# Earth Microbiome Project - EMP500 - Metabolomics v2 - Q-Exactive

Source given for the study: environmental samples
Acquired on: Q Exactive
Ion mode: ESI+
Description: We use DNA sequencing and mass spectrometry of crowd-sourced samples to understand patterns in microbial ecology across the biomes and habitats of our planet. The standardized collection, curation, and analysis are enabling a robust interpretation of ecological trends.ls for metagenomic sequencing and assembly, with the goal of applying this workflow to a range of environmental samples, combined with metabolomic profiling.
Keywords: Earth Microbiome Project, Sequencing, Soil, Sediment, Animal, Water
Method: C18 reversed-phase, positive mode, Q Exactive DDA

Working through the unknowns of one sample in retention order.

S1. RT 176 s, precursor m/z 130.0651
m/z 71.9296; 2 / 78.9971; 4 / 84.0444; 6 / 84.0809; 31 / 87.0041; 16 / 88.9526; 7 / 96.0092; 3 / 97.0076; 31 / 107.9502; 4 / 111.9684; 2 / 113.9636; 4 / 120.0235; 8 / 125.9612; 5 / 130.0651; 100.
Ion formula probably C9H8N+.

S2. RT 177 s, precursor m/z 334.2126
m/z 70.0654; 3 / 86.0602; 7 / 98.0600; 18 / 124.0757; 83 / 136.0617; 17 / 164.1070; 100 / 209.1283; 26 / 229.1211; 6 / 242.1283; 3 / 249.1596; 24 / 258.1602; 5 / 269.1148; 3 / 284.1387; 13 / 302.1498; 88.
C18H28N3O3+; most likely C18H27N3O3 as [M+H]+. No structure assigned.
Possible structures for C18H27N3O3 [M+H]+ (probability): O=C1CCCN1C=CCC(CCN1CCCC1=O)N1CCCC1=O (in silico) 0.07; O=C1CCCN1C1CC(N2CCCC2=O)CC(N2CCCC2=O)C1 (in silico) 0.03; something else 0.90

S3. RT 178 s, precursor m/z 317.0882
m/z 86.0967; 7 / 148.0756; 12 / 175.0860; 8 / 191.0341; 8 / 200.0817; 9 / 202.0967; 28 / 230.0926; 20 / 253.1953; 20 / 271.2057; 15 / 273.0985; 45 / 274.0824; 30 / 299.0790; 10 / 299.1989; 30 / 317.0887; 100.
Mass differences fit HNCO to 274.0824, CO2 to 273.0985. C14H13N4O5+; most likely C14H12N4O5 as [M+H]+. No structure assigned.

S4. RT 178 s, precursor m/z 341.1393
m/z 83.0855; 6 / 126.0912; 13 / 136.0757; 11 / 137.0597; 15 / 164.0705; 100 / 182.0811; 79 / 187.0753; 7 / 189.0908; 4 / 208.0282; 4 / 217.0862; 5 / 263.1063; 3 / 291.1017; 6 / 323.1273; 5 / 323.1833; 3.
Fragments with one fitting formula: 137.0597 C8H9O2+, 136.0757 C8H10NO+, 126.0912 C7H12NO+, 83.0855 C6H11+. No formula scored well. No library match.

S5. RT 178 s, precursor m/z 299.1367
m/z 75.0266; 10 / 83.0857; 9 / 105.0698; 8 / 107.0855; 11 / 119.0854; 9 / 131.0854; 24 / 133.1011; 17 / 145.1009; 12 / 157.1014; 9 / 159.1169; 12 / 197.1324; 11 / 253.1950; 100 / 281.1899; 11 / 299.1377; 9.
Ion formula probably C15H20N2NaO3+. This ion alone may not settle the call.

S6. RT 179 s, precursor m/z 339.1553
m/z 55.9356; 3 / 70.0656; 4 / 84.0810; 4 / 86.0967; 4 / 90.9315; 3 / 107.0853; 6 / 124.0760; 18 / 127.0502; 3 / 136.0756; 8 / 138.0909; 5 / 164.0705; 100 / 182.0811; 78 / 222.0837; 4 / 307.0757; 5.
Ion formula probably C16H23N2O6+. This scan alone may not settle the call.

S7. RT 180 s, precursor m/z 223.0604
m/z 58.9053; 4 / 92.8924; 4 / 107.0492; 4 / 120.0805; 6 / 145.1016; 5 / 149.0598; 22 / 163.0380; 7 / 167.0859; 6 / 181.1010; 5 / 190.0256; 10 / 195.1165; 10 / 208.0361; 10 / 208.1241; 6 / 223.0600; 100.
Mass differences fit C2H2O3 to 149.0598. Fragments with one fitting formula: 107.0492 C7H7O+. No formula scored well. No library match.

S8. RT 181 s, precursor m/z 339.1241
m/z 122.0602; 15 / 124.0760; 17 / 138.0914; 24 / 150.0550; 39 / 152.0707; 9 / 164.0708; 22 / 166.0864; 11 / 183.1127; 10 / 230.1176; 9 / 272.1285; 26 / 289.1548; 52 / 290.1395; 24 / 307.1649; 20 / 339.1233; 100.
Fragments with one fitting formula: 138.0914 C8H12NO+, 124.0760 C7H10NO+, 122.0602 C7H8NO+. No formula scored well. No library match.

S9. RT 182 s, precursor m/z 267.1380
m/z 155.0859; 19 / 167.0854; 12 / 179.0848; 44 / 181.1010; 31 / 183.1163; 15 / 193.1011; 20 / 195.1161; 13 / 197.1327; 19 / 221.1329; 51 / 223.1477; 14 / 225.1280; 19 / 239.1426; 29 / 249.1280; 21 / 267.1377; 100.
Mass differences fit H2O to 249.1280, CO to 239.1426, C2H2O to 225.1280, CH2O2 to 221.1329. No formula scored well. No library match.

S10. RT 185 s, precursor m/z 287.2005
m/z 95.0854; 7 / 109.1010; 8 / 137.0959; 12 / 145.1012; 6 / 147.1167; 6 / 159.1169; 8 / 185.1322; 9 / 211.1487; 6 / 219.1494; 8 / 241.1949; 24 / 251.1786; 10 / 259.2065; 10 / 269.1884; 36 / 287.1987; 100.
Mass differences fit CO to 259.2065, 2 H2O to 251.1786, CH2O2 to 241.1949. The ion is C19H27O2+.

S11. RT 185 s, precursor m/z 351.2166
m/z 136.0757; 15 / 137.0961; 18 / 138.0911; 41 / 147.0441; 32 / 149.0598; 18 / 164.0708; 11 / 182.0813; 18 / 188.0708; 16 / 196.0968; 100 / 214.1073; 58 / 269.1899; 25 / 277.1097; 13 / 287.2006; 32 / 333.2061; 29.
Mass differences fit H2O to 333.2061, CH2O2 + H2O to 287.2006. Fragments with one fitting formula: 138.0911 C8H12NO+, 137.0961 C9H13O+, 136.0757 C8H10NO+. Commonly read as 136.0757 (tyrosine immonium), though other structures fit. No formula scored well. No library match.

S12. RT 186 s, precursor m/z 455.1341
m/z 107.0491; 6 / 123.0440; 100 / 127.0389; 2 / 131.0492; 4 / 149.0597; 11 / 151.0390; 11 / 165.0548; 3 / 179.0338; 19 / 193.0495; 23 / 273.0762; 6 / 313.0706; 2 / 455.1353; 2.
C24H23O9+; most likely C24H22O9 as [M+H]+. No structure assigned.

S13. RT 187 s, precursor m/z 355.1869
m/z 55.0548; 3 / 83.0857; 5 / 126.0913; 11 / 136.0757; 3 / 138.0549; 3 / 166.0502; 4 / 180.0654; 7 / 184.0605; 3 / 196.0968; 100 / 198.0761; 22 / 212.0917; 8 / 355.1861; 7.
Ion formula probably C17H27N2O6+. This ion alone may not settle the call.

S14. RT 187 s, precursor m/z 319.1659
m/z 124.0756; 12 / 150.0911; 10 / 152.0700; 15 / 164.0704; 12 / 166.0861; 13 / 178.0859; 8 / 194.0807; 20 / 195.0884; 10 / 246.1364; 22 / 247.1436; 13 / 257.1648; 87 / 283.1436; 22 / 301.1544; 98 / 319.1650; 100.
Mass differences fit H2O to 301.1544. C17H23N2O4+; most likely C17H22N2O4 as [M+H]+. No structure assigned.

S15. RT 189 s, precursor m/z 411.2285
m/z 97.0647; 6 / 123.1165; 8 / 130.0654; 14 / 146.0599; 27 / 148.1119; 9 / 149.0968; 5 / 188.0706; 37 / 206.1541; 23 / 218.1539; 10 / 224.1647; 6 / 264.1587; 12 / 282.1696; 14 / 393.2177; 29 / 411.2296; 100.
Mass differences fit H2O to 393.2177. C24H31N2O4+; most likely C24H30N2O4 as [M+H]+. No structure assigned. This scan alone may not settle the call.
